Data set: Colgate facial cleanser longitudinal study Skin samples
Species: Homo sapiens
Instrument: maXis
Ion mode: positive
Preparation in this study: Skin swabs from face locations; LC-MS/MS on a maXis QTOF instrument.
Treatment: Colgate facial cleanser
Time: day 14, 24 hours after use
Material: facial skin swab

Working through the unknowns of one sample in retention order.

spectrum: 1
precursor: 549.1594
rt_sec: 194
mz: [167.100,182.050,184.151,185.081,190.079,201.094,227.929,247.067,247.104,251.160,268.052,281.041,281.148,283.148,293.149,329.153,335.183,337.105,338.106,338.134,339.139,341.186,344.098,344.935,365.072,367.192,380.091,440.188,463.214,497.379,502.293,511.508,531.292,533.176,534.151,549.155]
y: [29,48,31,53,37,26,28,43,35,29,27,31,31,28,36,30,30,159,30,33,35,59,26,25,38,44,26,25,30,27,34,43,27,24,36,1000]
label: [null,null,null,"C9H13O4+",null,null,null,"C6H15O10+",null,"C13H24NaO3+",null,"C14H10NaO5+","C17H22NaO2+","C22H19+","C18H22NaO2+",null,null,"C18H18NaO5+",null,null,"C15H24NaO7+",null,null,null,"C13H17O12+",null,null,null,null,null,null,null,null,null,null,"C24H30NaO13+ precursor"]
Annotation: Ion formula probably C24H30NaO13+. A better scan would help confirm this. Estimated probability 0.73.

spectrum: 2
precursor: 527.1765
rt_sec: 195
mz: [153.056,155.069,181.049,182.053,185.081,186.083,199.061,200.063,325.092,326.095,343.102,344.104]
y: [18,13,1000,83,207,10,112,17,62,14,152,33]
label: [null,null,"C9H9O4+",null,"C9H13O4+",null,"C9H11O5+",null,"C15H17O8+",null,"C15H19O9+",null]
Annotation: [M+H]+ of C24H30O13; a weak lead is COc1cc(C(=O)OCC2OC(Oc3cc(OC)c(OC)c(OC)c3)C(O)C(O)C2O)cc(OC)c1O or something close to it. Class: Tannins. Estimated probability 0.53.
Candidates for C24H30O13 [M+H]+, with the chance of each: COc1cc(C(=O)OCC2OC(Oc3cc(OC)c(OC)c(OC)c3)C(O)C(O)C2O)cc(OC)c1O 12%; COc1cc(OC)c(OC2OC(COC(=O)c3cc(OC)c(O)c(OC)c3)C(O)C(O)C2O)c(OC)c1 (in silico) 4%; none of these 84%

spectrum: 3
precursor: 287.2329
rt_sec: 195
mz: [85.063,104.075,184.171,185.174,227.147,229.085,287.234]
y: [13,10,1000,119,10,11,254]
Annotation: Ion formula C15H31N2O3+; adduct and structure open. A better scan would help confirm this.

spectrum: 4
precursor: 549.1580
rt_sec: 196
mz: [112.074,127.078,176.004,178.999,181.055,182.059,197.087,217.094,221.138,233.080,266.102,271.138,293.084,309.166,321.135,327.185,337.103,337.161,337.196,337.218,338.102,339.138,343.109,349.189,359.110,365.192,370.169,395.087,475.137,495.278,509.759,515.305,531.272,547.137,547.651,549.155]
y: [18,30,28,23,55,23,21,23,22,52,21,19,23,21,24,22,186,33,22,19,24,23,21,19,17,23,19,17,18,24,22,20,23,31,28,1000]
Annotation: Ion formula probably C24H30NaO13+. A better scan would help confirm this.

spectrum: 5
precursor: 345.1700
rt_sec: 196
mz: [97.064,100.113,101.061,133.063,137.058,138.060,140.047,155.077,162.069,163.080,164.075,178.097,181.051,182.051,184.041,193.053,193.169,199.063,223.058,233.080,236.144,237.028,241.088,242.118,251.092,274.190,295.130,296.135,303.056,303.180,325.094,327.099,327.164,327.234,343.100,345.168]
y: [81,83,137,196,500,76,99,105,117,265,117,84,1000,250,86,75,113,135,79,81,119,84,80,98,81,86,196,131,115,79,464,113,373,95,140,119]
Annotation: Likely formula C20H24O5 ([M+H]+, ion C20H25O5+).

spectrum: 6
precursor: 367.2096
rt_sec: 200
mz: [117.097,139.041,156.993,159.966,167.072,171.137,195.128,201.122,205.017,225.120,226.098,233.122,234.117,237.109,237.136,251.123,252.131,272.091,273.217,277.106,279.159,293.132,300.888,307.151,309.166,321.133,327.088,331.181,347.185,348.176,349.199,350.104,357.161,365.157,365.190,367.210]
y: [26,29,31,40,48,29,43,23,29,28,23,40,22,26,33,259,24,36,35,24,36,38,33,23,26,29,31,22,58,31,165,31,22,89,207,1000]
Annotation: Ion formula probably C18H32NaO6+. A better scan would help confirm this.

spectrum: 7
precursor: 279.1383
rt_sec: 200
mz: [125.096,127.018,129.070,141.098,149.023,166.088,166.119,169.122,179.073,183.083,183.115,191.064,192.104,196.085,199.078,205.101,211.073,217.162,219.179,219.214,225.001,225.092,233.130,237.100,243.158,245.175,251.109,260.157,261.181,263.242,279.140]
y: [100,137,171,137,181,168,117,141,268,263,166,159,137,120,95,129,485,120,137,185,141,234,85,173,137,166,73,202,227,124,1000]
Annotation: Ion formula probably C19H19O2+. A better scan would help confirm this. Some main peaks are unassigned, so the spectrum may be mixed.

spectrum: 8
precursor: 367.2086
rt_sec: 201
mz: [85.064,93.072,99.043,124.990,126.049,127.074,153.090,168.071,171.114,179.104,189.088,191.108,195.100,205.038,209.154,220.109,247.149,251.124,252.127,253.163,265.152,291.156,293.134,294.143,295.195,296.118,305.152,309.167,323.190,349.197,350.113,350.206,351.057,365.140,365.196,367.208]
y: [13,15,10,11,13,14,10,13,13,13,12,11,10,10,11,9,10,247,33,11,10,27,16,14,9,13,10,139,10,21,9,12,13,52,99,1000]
label: ["C5H9O+",null,"C5H7O2+",null,null,"C5H12NaO2+","C9H13O2+",null,null,"C9H16NaO2+","C10H14NaO2+","C12H15O2+",null,null,"C13H21O2+",null,null,"C12H20NaO4+",null,"C11H25O6+",null,null,"C14H22NaO5+",null,null,null,null,null,null,"C18H30NaO5+",null,null,null,null,null,"C18H32NaO6+ precursor"]
Annotation: Ion formula probably C18H32NaO6+. Estimated probability 0.82.
